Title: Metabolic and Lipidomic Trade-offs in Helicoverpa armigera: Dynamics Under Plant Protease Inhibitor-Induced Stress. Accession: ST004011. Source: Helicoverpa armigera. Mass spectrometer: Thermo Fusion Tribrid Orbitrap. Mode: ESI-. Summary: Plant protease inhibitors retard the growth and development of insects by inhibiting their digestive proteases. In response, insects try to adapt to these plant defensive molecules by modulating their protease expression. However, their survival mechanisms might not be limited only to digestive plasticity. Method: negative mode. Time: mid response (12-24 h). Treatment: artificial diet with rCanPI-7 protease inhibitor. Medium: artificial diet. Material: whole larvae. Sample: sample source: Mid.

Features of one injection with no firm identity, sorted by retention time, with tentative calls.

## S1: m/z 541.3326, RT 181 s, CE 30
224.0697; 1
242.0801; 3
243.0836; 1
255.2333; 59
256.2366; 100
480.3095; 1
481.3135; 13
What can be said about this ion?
Composition C25H51NO9P-; not identified further. What was isolated is the M+1 isotope of that ion.

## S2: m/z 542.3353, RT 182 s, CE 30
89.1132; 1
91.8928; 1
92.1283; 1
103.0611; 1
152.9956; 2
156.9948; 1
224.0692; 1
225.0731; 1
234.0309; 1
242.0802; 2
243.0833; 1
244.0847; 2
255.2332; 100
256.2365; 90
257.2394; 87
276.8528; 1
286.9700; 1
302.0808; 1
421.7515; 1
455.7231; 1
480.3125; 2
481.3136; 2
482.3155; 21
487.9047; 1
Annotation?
Losses from the precursor: C2H4O2 to 482.3155. A weak lead: LPC 16:0, C24H50NO7P, [M+HCOO]-. What was isolated is the M+2 isotope of that ion. Confidence 0.63.

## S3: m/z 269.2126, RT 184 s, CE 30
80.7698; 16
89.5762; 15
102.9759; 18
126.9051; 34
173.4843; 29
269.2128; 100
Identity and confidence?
Best ion formula, uncertain: C16H29O3-. This scan alone may not settle the call. Much of the strong signal is not assigned to this ion.

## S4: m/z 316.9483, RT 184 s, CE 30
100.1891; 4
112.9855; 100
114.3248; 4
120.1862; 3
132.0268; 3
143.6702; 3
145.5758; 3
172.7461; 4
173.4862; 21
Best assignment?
Reads as inorganic or metal-containing ion. This scan alone may not settle the call. Confidence 0.78.

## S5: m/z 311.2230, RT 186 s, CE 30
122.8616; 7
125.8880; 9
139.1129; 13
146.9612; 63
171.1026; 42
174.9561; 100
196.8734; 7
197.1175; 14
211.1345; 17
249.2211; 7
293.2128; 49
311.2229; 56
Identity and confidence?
Losses from the precursor: H2O to 293.2128. Peaks explained: 293.2128 C18H29O3-, 211.1345 C12H19O3-, 197.1175 C11H17O3-, 171.1026 C9H15O3-. Best ion formula, uncertain: C18H31O4-. Possibly formed in the source.

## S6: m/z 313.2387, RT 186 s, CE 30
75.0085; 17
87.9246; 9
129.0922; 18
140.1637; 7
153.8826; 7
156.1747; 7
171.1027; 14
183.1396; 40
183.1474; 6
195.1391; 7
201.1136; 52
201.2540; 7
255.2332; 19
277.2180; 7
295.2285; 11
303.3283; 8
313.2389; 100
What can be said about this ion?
Losses from the precursor: H2O to 295.2285, 2 H2O to 277.2180. Assigned ions: 255.2332 C16H31O2-, 201.1136 C10H17O4-, 183.1396 C11H19O2-, 171.1027 C9H15O3-, 129.0922 C7H13O2-, 75.0085 C2H3O3-. Probably FA 18:1;O2, C18H34O4, as [M-H]-. Confidence 0.77.

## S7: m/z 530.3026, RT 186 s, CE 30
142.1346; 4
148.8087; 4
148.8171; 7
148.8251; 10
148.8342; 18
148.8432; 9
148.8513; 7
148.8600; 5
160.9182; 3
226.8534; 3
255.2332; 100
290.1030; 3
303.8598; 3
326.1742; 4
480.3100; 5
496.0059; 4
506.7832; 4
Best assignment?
Tentative formulas, best first: C24H50ClNO7P- (score 0.24, explains 33%). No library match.

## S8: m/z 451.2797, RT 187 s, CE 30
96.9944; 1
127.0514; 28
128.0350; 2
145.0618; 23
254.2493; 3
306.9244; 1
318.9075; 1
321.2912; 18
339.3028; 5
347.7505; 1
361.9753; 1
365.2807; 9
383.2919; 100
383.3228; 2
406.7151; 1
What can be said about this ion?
Formula: undetermined. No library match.

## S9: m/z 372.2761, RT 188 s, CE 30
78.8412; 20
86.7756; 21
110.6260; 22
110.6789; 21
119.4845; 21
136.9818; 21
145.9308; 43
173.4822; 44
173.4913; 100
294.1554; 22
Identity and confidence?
Best ion formula, uncertain: C20H38NO5-. Much of the strong signal is not assigned to this ion.

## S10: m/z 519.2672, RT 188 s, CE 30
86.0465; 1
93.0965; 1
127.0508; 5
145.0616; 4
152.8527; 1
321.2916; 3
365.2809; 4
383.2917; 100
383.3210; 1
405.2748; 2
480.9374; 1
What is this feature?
Formula: undetermined. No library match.

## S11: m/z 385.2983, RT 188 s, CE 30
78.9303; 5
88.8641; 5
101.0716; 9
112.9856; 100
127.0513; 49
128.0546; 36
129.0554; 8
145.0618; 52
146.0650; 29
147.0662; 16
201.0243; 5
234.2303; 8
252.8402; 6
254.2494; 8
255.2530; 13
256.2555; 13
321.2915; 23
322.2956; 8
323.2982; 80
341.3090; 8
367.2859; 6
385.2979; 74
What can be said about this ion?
Losses from the precursor: C5H7NO3 to 256.2555. Formula: undetermined. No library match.

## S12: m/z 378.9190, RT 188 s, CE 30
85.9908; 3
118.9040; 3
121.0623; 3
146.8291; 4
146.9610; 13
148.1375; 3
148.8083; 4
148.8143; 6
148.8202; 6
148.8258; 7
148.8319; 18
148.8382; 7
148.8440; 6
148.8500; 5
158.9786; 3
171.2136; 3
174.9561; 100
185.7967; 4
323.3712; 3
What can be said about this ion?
Reads as inorganic or metal-containing ion. Confidence 0.80.

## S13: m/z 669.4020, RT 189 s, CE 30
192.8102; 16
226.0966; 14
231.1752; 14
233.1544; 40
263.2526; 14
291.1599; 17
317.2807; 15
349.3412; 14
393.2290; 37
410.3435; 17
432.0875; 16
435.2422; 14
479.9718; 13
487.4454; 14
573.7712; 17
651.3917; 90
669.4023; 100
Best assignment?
Losses from the precursor: H2O to 651.3917. Tentative formulas, best first: C40H53N4O5- (score 0.11, explains 63%). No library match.

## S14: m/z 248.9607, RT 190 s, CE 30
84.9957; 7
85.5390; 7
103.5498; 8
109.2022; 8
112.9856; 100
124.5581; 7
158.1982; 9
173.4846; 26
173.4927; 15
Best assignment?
Reads as inorganic or metal-containing ion. This scan alone may not settle the call. Confidence 0.78.

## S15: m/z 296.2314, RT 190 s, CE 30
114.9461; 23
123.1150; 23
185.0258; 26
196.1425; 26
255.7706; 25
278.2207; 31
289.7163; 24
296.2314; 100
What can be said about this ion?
Losses from the precursor: H2O to 278.2207. Best ion formula, uncertain: C18H31O3-. What was isolated is the M+1 isotope of that ion.

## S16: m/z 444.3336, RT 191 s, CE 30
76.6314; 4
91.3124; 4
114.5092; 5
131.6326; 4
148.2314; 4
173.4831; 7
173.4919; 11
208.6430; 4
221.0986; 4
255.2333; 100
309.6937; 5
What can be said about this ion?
Composition C24H46NO6-; not identified further. Confidence 0.92.

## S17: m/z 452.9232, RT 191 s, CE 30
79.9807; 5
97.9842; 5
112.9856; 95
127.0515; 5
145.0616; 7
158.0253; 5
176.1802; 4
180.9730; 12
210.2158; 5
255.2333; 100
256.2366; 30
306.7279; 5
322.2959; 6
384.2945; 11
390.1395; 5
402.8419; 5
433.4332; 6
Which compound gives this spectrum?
Reads as inorganic or metal-containing ion. This scan alone may not settle the call. Confidence 0.78. The spectrum may be mixed.

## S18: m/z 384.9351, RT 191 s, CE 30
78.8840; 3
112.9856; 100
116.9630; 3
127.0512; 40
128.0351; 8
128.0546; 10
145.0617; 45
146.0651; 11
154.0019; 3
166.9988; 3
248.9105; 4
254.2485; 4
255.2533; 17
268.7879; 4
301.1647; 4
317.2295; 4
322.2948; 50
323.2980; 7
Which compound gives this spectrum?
Formula: undetermined. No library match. The spectrum may be mixed.

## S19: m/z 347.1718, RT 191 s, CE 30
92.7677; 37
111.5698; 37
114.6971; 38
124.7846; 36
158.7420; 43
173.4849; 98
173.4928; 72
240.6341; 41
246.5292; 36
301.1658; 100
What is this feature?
Losses from the precursor: CH2O2 to 301.1658. Best ion formula, uncertain: C16H27O8-. This scan alone may not settle the call. Much of the strong signal is not assigned to this ion.
